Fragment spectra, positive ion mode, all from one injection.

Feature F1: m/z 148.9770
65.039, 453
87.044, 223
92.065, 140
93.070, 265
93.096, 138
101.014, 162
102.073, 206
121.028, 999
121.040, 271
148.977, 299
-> No confident match or formula. RT = 3.2 min

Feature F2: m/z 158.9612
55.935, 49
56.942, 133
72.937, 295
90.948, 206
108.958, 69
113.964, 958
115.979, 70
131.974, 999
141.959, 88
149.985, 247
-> Likely inorganic or metal-containing ion. Estimated probability 0.80. RT = 3.3 min

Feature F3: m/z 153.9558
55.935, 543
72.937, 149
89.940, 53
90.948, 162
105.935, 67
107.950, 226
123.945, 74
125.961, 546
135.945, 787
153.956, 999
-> Likely iron adduct ion: FeC2H5NO2Na+. Estimated probability 0.97. RT = 3.3 min

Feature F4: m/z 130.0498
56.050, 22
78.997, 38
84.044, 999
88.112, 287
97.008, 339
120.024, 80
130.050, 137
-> Likely formula C5H7NO3 ([M+H]+, ion C5H8NO3+). Likely class: Carboxylic acids and derivatives. Estimated probability 0.81. RT = 3.0 min.
Fragment ions: 130.050 = C5H8NO3+ precursor; 84.044 = C4H6NO+
Possible structures (probability): glutamic acid, NC(CCC(=O)O)C(=O)O as [M+H-H2O]+: 17%; Pyroglutamic acid, O=C1CCC(C(=O)O)N1 as [M+H]+: 12%; 3,4-dihydro-2H-1,4-oxazine-3-carboxylic acid, O=C(O)C1COC=CN1 as [M+H]+: 7%; 4-Oxoproline, O=C1CNC(C(=O)O)C1 as [M+H]+: 7%; not listed: 57%

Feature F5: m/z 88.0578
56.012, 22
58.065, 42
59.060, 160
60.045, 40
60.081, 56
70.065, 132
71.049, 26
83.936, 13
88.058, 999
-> No confident match or formula. RT = 3.3 min

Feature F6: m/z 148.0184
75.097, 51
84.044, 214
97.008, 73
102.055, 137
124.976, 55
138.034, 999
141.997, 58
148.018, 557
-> Not annotated. RT = 3.2 min

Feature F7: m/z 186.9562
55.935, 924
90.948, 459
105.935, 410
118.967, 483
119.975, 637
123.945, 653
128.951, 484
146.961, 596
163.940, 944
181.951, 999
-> Likely inorganic or metal-containing ion. Estimated probability 0.80. RT = 3.2 min

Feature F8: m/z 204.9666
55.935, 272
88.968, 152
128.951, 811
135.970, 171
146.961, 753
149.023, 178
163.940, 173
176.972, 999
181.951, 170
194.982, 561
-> Likely inorganic or metal-containing ion. Estimated probability 0.80. RT = 3.1 min

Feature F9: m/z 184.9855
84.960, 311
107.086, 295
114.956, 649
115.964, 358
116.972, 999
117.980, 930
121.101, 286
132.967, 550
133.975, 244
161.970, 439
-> Likely inorganic or metal-containing ion. Estimated probability 0.80. RT = 3.2 min

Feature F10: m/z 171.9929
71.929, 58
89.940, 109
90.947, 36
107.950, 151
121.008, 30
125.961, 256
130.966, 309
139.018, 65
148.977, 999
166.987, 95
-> Likely inorganic or metal-containing ion. Estimated probability 0.80. RT = 3.2 min

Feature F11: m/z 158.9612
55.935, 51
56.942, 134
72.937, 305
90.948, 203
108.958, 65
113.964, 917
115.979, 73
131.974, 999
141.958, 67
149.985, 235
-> Likely inorganic or metal-containing ion. Estimated probability 0.80. RT = 3.2 min

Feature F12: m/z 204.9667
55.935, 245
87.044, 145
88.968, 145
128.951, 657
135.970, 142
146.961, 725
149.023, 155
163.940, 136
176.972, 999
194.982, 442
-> Likely inorganic or metal-containing ion. Estimated probability 0.80. RT = 3.2 min

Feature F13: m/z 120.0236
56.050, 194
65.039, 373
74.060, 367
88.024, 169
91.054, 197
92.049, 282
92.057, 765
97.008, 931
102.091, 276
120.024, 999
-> Not annotated. RT = 3.2 min

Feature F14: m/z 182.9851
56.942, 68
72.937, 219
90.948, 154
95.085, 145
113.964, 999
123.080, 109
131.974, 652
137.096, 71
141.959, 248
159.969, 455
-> Likely inorganic or metal-containing ion. Estimated probability 0.80. RT = 3.3 min

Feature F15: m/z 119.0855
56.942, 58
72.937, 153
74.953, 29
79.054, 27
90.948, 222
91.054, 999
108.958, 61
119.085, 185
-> Neutral losses: C2H4 to 91.054. Small ions: 91.054 C7H7+. Commonly read as 91.054 (benzyl or tropylium), though other structures fit. Ranked ion formulas (unconfirmed): C9H11+ (35% of fragment height). RT = 3.2 min

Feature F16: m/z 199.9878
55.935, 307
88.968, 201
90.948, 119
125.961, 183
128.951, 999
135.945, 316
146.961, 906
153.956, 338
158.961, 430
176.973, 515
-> Likely inorganic or metal-containing ion. Estimated probability 0.80. RT = 3.2 min

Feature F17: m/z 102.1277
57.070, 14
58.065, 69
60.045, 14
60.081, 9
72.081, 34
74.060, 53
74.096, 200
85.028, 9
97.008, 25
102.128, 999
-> Likely formula C6H15N ([M+H]+, ion C6H16N+). Likely class: Organonitrogen compounds. Estimated probability 0.89. RT = 3.3 min.
Fragment ions: 102.128 = C6H16N+ precursor; 74.096 = C4H12N+; 72.081 = C4H10N+; 60.081 = C3H10N+; 58.065 = C3H8N+; 57.070 = C4H9+
Possible structures for C6H15N [M+H]+ (probability): Triethylamine, CCN(CC)CC: 50%; not listed: 50%

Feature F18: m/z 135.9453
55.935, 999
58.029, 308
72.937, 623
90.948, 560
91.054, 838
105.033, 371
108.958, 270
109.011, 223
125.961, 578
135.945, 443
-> Likely inorganic or metal-containing ion. Estimated probability 0.80. RT = 3.3 min

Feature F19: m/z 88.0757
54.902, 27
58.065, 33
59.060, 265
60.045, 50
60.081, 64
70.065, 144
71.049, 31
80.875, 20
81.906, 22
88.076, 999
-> Likely formula C4H9NO ([M+H]+, ion C4H10NO+). Estimated probability 0.99. RT = 3.3 min.
Fragment ions: 88.076 = C4H10NO+ precursor; 71.049 = C4H7O+; 70.065 = C4H8N+; 60.081 = C3H10N+; 60.045 = C2H6NO+; 58.065 = C3H8N+
Possible structures for C4H9NO [M+H]+ (probability): Butyramide, CCCC(N)=O: 14%; Isobutyramide, CC(C)C(N)=O: 6%; Morpholine, C1COCCN1: 5%; 3-ethylaziridin-2-ol, CCC1NC1O: 4%; not listed: 71%

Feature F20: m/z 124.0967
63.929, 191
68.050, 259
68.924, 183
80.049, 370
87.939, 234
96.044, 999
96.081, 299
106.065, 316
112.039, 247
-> Unknown. RT = 3.1 min

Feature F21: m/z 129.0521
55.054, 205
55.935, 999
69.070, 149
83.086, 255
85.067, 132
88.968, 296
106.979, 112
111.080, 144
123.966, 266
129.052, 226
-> Best ion formula, uncertain: C4H10NaO3+. RT = 3.2 min

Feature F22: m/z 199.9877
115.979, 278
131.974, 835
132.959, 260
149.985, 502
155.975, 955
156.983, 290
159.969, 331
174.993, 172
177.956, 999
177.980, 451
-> Likely inorganic or metal-containing ion. Estimated probability 0.80. RT = 3.1 min

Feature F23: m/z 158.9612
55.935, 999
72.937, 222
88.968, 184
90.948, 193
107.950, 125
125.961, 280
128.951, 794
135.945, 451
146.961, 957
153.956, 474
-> Likely inorganic or metal-containing ion. Estimated probability 0.80. RT = 3.1 min

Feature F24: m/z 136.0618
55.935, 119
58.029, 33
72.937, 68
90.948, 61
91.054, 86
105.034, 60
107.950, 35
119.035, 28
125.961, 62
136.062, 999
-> Composition C5H6N5+; not identified further. RT = 3.3 min

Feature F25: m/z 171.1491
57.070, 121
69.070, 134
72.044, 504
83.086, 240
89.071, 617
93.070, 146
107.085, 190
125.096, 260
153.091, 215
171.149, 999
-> Tentatively 3-Cyclohexyl-1,1-dimethylurea, CN(C)C(=O)NC1CCCCC1 (C9H18N2O, [M+H]+). Estimated probability 0.52. RT = 3.2 min.
Fragment ions: 171.149 = C9H19N2O+ precursor; 125.096 = C8H13O+; 107.085 = C8H11+; 93.070 = C7H9+; 89.071 = C3H9N2O+; 83.086 = C6H11+; 72.044 = C3H6NO+; 69.070 = C5H9+; 57.070 = C4H9+
Possible structures for C9H18N2O [M+H]+ (probability): 3-Cyclohexyl-1,1-dimethylurea, CN(C)C(=O)NC1CCCCC1: 52%; N,N,4,4,6-pentamethyl-5,6-dihydro-1,3-oxazin-2-amine, CC1CC(C)(C)N=C(N(C)C)O1: 4%; not listed: 44%

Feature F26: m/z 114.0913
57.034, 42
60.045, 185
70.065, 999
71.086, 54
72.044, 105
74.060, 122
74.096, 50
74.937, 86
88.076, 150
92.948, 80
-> Likely formula C6H11NO ([M+H]+, ion C6H12NO+). Estimated probability 0.80. RT = 3.2 min.
Fragment ions: 88.076 = C4H10NO+; 74.060 = C3H8NO+; 72.044 = C3H6NO+; 71.086 = C5H11+; 70.065 = C4H8N+; 60.045 = C2H6NO+; 57.034 = C3H5O+
Possible structures for C6H11NO [M+H]+ (probability): 2,4,5-trimethyl-2,5-dihydro-1,3-oxazole, CC1=NC(C)OC1C: 20%; not listed: 80%

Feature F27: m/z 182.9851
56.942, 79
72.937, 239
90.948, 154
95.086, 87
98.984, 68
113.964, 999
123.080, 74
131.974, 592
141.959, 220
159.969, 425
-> Likely inorganic or metal-containing ion. A better scan would help confirm this. Estimated probability 0.78. RT = 3.2 min

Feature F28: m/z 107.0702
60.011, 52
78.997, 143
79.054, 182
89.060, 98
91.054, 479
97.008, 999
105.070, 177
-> Likely formula C4H10O3 ([M+H]+, ion C4H11O3+). Some main peaks are unassigned, so the spectrum may be mixed. RT = 3.2 min

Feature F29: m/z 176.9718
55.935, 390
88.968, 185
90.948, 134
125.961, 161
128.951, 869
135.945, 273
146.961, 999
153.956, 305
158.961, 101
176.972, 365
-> Likely inorganic or metal-containing ion. Estimated probability 0.80. RT = 3.3 min

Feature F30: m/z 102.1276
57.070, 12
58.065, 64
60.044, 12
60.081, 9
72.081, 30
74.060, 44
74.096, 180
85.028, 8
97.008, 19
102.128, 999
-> Likely formula C6H15N ([M+H]+, ion C6H16N+). Likely class: Organonitrogen compounds. Estimated probability 0.89. RT = 3.1 min.
Fragment ions: 102.128 = C6H16N+ precursor; 74.096 = C4H12N+; 72.081 = C4H10N+; 60.081 = C3H10N+; 58.065 = C3H8N+; 57.070 = C4H9+
Possible structures for C6H15N [M+H]+ (probability): Triethylamine, CCN(CC)CC: 50%; not listed: 50%

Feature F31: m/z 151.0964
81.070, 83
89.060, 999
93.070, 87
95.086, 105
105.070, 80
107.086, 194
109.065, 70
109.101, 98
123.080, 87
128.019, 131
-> Tentatively Triethylene glycol, OCCOCCOCCO or a related isomer (C6H14O4, [M+H]+). Likely class: Organooxygen compounds. Estimated probability 0.52. RT = 3.2 min.
Fragment ions: 89.060 = C4H9O2+
Possible structures for C6H14O4 [M+H]+ (probability): Triethylene glycol, OCCOCCOCCO: 46%; not listed: 54%

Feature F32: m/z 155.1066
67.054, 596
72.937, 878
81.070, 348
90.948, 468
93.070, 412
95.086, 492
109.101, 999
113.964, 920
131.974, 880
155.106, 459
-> Likely formula C9H14O2 ([M+H]+, ion C9H15O2+). Estimated probability 0.85. RT = 3.3 min.
Fragment ions: 155.106 = C9H15O2+ precursor; 109.101 = C8H13+; 95.086 = C7H11+; 93.070 = C7H9+; 81.070 = C6H9+; 67.054 = C5H7+

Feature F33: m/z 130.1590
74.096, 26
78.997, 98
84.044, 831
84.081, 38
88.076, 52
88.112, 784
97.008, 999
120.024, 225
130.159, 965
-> Composition C8H20N+; not identified further. RT = 3.3 min

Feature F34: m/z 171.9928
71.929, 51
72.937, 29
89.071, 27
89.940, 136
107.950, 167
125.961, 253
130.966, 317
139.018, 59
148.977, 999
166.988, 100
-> Likely inorganic or metal-containing ion. Estimated probability 0.80. RT = 3.0 min

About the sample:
Species: Komagataella phaffii
Instrument: Q Exactive HF
Study design: Untargeted LC-MS/MS metabolomics of the yeast Komagataella phaffii measured in positive ion mode on a reverse phase column. The runs are three replicate injections with no treatment groups.
Preparation in this study: Acquity HSS T3 reverse phase column (2.1 x 150 mm, 1.8 um); A: water 0.1% formic acid, B: 95% acetonitrile; Q Exactive HF, DDA, positive mode.
This injection: method: reverse phase, positive mode, DDA, Q Exactive HF
Dataset: Komagataella phaffii metabolites RP ACN
